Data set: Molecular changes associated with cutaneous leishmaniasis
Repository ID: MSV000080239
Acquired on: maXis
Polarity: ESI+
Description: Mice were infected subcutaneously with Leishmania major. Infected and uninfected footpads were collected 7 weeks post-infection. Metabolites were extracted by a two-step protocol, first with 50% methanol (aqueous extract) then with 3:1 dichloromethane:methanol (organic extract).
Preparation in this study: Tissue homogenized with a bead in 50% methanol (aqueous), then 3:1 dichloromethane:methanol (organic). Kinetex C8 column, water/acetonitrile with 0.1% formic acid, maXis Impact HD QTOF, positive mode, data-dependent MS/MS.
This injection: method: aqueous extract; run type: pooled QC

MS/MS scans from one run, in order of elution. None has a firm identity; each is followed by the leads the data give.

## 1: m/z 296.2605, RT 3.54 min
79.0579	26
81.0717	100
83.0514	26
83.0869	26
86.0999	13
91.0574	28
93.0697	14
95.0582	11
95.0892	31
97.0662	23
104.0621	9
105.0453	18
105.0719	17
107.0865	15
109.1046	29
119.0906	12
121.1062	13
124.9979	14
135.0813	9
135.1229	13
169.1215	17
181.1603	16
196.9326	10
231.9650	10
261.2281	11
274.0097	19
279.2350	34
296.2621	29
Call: Tentative composition C18H34NO2+.

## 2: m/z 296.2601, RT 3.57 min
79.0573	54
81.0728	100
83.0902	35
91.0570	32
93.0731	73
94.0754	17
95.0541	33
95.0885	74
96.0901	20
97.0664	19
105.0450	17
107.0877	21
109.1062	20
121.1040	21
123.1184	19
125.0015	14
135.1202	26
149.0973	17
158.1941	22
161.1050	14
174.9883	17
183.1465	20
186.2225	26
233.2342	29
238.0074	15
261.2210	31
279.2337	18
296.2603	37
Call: The ion is C18H34NO2+. This scan alone may not settle the call. Some main peaks are unassigned, so the spectrum may be mixed.

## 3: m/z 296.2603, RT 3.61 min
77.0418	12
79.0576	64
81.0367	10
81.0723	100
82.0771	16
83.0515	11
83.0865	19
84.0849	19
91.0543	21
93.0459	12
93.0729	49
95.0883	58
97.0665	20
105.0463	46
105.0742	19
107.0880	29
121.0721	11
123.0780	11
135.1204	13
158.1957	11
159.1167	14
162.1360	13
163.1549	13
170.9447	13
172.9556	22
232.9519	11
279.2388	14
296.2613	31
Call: Tentative composition C18H34NO2+. Some main peaks are unassigned, so the spectrum may be mixed.

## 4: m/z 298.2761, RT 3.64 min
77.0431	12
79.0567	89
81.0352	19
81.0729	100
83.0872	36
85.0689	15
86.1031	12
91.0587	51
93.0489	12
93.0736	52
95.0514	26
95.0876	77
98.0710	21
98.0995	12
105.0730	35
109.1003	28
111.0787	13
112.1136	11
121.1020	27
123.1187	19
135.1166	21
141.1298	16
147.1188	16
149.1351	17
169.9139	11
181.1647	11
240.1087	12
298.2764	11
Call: The ion is C18H36NO2+. Some main peaks are unassigned, so the spectrum may be mixed.

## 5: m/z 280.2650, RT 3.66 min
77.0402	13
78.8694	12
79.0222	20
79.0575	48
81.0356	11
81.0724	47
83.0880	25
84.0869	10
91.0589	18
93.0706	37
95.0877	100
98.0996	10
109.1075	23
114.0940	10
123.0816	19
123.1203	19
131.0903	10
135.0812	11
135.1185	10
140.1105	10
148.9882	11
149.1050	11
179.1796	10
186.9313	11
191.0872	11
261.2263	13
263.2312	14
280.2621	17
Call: Tentative composition C18H34NO+. Some main peaks are unassigned, so the spectrum may be mixed.

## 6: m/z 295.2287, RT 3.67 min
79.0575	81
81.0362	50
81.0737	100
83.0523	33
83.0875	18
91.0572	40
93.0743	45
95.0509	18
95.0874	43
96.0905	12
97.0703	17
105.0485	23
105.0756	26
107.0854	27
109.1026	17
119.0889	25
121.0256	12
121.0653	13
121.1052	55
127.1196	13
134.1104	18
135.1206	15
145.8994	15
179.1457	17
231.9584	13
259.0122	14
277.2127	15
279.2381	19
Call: Tentative composition C18H31O3+. This scan alone may not settle the call. Some main peaks are unassigned, so the spectrum may be mixed.

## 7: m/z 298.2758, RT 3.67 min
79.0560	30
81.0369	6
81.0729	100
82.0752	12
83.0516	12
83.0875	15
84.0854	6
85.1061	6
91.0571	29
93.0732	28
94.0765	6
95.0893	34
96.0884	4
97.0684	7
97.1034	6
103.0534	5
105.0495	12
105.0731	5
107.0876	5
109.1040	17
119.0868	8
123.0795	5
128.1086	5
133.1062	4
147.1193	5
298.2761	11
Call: Tentative composition C18H36NO2+. This ion alone may not settle the call. Some main peaks are unassigned, so the spectrum may be mixed.

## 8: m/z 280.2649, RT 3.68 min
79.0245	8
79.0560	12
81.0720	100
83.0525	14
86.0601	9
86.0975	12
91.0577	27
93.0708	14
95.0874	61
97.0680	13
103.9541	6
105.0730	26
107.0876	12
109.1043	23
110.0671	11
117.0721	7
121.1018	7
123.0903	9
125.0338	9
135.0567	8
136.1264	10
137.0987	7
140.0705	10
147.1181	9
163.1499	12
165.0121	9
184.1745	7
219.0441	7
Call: Tentative composition C18H34NO+. This scan alone may not settle the call. Some main peaks are unassigned, so the spectrum may be mixed.

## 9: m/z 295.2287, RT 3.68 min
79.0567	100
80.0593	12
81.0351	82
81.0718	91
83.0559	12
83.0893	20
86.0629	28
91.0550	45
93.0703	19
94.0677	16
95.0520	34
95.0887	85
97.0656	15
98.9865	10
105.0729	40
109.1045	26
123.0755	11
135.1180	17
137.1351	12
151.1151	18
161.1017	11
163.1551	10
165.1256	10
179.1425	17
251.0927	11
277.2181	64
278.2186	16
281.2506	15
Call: Tentative composition C18H31O3+. This scan alone may not settle the call. Some main peaks are unassigned, so the spectrum may be mixed.

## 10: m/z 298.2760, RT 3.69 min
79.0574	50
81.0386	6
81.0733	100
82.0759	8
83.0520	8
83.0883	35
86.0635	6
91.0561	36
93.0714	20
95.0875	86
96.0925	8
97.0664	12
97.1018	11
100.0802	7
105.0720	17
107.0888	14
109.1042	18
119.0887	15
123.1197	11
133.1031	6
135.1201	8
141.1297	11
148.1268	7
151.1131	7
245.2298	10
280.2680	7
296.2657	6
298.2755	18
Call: Tentative composition C18H36NO2+. This ion alone may not settle the call. Some main peaks are unassigned, so the spectrum may be mixed.

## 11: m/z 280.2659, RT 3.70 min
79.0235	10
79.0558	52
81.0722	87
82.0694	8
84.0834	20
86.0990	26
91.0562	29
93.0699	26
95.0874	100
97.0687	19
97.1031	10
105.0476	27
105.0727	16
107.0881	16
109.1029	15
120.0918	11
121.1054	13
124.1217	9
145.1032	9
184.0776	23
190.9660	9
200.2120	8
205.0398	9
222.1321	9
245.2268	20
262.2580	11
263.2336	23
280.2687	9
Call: Tentative composition C18H34NO+. This scan alone may not settle the call. Some main peaks are unassigned, so the spectrum may be mixed.

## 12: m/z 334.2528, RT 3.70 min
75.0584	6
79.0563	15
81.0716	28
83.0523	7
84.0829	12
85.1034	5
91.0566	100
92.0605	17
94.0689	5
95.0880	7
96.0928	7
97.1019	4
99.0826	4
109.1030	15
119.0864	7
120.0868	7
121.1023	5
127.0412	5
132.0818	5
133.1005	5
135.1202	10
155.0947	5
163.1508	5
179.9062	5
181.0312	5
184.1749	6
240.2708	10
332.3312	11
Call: Ranked ion formulas (unconfirmed): C21H36NS+, score 0.08.

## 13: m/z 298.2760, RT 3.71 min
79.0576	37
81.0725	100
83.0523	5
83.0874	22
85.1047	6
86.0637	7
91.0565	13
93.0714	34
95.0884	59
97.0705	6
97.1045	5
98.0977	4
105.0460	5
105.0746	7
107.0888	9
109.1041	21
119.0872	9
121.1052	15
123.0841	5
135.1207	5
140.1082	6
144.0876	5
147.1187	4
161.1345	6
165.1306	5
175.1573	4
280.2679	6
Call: Tentative composition C18H36NO2+. This ion alone may not settle the call. Some main peaks are unassigned, so the spectrum may be mixed.

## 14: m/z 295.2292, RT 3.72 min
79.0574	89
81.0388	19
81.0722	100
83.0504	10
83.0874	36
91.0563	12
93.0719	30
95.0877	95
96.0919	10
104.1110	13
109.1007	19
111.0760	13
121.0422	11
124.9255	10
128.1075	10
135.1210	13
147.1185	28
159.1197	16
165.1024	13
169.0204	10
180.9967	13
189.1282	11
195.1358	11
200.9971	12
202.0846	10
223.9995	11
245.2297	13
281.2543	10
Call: Tentative composition C18H31O3+. Some main peaks are unassigned, so the spectrum may be mixed.

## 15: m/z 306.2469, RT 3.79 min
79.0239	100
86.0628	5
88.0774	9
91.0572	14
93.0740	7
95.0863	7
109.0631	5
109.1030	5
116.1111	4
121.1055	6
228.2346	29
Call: No confident match or formula.

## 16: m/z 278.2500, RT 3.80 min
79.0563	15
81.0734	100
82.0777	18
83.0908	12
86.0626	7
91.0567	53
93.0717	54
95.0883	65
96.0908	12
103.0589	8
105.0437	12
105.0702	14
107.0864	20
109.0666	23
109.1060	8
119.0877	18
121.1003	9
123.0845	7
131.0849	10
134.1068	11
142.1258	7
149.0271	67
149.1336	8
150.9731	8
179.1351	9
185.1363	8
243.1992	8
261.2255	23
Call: The ion is C18H32NO+. Some main peaks are unassigned, so the spectrum may be mixed.

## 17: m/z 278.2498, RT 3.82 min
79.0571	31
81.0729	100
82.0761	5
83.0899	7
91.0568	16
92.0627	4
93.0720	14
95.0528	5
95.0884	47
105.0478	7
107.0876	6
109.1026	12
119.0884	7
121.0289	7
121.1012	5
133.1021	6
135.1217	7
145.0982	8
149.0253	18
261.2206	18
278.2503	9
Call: The ion is C18H32NO+. Some main peaks are unassigned, so the spectrum may be mixed.

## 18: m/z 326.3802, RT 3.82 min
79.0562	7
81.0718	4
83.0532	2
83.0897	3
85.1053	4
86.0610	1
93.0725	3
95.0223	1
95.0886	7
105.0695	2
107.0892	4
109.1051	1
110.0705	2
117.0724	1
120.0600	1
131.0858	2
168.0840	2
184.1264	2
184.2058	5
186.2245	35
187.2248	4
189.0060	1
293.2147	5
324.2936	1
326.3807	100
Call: Tentative composition C22H48N+.

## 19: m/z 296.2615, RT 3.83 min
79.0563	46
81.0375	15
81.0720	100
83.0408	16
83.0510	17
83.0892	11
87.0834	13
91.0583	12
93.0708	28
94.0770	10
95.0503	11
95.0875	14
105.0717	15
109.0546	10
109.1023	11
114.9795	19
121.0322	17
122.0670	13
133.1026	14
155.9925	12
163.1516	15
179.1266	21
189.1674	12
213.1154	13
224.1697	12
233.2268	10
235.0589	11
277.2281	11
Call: Tentative composition C18H34NO2+. Some main peaks are unassigned, so the spectrum may be mixed.
